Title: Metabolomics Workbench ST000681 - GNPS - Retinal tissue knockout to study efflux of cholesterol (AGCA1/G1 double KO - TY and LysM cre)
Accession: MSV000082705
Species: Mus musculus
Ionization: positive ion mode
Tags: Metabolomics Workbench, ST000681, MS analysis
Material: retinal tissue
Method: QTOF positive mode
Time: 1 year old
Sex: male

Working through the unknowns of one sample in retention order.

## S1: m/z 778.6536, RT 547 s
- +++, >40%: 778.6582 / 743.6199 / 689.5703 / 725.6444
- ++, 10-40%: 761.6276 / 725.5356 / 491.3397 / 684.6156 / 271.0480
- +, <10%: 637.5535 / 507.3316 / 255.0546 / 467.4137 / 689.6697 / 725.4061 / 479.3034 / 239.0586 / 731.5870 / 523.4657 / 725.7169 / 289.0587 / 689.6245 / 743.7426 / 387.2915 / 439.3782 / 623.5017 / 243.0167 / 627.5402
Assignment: Neutral losses: NH3 to 761.6276, H2O + NH3 to 743.6199. No confident formula. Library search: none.

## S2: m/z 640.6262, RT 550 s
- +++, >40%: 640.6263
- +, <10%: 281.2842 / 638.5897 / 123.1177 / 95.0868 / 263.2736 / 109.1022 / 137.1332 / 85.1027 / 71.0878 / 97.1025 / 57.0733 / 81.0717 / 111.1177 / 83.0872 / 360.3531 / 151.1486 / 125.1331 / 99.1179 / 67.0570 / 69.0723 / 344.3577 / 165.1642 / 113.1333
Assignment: By mass alone: 123.1177 C9H15+, 109.1022 C8H13+, 95.0868 C7H11+. No confident formula. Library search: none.

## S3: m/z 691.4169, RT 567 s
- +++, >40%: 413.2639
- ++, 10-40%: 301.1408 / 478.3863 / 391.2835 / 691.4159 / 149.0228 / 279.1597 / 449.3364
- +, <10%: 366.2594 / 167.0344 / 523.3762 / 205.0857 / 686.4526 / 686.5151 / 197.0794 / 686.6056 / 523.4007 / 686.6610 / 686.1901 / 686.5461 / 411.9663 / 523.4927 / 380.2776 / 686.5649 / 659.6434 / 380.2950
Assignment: Likely formula C40H60O8 ([M+Na]+, ion C40H60NaO8+). Class: Benzene and substituted derivatives.

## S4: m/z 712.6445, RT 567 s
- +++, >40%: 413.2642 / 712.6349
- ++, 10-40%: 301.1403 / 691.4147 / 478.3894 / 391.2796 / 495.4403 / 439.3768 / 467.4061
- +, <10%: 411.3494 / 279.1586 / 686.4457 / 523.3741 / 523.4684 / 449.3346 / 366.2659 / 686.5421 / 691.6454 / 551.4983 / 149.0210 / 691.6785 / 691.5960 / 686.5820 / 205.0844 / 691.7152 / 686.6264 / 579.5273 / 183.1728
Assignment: The ion is C43H86NO6+. A better scan would help confirm this. Much of the strong signal is not assigned to this ion.

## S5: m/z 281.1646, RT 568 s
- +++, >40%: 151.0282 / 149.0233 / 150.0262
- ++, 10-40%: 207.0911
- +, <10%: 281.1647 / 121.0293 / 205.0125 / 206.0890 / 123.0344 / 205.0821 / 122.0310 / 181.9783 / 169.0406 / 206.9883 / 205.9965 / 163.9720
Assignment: Tentative composition C16H23O4+. The selected precursor is its M+2 isotope peak.

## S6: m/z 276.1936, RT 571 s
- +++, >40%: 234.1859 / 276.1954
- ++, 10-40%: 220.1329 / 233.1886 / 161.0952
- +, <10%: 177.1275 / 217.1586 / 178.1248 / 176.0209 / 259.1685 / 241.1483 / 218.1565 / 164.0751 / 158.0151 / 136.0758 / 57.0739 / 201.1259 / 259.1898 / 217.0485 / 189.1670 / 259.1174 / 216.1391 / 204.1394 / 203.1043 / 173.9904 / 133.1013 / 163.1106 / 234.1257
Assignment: Neutral losses: HNCO to 233.1886, C4H8 to 220.1329. Candidate ion formulas, none certain: C17H26NO2+ (score 0.41, explains 48%). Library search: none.

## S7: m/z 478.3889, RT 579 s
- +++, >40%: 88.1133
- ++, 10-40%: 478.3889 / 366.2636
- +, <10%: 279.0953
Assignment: Tentative composition C29H52NO4+.

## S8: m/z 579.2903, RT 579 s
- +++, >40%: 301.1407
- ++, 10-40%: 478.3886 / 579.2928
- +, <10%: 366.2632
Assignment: The ion is C32H44NaO8+. A better scan would help confirm this.

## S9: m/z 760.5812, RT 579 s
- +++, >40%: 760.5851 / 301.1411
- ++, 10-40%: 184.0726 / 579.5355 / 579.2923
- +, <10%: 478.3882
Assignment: Tentative composition C42H83NO8P+.

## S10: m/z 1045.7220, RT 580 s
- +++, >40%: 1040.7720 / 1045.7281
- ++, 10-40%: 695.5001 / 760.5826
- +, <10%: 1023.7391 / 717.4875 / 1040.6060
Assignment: Tentative composition C69H98NaO6+.

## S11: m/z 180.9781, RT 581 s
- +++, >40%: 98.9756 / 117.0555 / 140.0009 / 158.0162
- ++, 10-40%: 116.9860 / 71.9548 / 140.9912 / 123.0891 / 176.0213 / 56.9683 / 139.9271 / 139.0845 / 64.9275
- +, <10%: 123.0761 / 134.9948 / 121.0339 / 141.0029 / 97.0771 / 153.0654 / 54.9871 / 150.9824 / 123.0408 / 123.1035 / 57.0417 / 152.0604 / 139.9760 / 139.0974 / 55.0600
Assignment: Probably not a sample metabolite as such: iron adduct ion, FeC7H9S+. A better scan would help confirm this.

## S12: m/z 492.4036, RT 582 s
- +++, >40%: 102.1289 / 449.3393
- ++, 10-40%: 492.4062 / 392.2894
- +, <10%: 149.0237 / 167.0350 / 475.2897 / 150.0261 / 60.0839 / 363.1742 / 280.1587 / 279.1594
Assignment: Tentative composition C30H54NO4+.

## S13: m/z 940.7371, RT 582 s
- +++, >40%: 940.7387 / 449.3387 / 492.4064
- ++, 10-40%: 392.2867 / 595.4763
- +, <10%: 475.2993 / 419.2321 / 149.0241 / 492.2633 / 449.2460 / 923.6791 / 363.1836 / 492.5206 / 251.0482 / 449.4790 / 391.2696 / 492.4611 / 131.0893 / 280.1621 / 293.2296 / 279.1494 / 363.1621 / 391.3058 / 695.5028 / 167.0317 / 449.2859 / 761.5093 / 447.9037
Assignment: Tentative composition C61H98NO6+.

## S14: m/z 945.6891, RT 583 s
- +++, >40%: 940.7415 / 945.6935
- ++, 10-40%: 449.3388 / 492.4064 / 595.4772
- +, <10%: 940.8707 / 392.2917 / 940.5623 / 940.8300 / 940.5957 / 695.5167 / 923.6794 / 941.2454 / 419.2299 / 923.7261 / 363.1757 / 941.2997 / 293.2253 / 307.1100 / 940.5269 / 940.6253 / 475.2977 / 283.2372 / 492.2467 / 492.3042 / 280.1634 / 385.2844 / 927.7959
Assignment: Tentative composition C61H94NaO6+. Another ion of the same compound would help confirm this.

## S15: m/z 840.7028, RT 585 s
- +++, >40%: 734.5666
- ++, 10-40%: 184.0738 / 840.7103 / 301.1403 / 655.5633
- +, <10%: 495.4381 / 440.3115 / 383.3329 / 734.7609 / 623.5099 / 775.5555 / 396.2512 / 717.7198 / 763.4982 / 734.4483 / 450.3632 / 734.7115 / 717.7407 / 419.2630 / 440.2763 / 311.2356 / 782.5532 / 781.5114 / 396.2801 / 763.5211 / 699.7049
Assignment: Tentative composition C53H94NO6+. A better scan would help confirm this. Much of the strong signal is not assigned to this ion.
